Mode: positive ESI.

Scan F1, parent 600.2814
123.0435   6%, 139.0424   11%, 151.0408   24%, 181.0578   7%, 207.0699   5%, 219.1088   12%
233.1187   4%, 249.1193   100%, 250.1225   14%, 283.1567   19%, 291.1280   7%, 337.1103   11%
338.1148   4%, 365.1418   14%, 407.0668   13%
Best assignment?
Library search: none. Ranked ion formulas (unconfirmed): C32H42NO10+ 0.15. tR 3.2 min.

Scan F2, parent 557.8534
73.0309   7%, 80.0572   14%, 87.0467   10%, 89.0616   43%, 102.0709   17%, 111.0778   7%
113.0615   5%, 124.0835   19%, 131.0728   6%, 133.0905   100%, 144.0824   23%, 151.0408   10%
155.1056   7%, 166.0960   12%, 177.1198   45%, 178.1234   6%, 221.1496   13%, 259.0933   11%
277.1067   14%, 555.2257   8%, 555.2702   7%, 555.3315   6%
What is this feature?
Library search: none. No formula scored well. Fragments with one fitting formula: 113.0615 C6H9O2+, 89.0616 C4H9O2+. tR 4.0 min.

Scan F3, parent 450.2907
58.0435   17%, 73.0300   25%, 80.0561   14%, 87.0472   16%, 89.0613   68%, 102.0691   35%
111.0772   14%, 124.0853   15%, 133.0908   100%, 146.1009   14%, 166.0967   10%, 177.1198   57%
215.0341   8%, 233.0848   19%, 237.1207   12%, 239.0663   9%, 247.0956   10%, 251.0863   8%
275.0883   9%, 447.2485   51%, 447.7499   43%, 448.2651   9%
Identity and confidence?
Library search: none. No formula scored well. Fragments with one fitting formula: 89.0613 C4H9O2+, 73.0300 C3H5O2+. tR 3.8 min.

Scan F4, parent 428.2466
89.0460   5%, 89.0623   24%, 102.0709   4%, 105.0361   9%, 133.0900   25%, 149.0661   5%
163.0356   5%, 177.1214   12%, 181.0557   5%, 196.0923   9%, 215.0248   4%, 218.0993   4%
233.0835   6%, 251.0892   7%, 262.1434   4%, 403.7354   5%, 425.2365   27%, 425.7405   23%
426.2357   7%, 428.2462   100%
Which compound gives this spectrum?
Tentative composition C23H35NNaO5+. Another ion of the same compound would help confirm this. tR 3.7 min.

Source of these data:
Sample origin: Homo sapiens
Acquired on: maXis
Preparation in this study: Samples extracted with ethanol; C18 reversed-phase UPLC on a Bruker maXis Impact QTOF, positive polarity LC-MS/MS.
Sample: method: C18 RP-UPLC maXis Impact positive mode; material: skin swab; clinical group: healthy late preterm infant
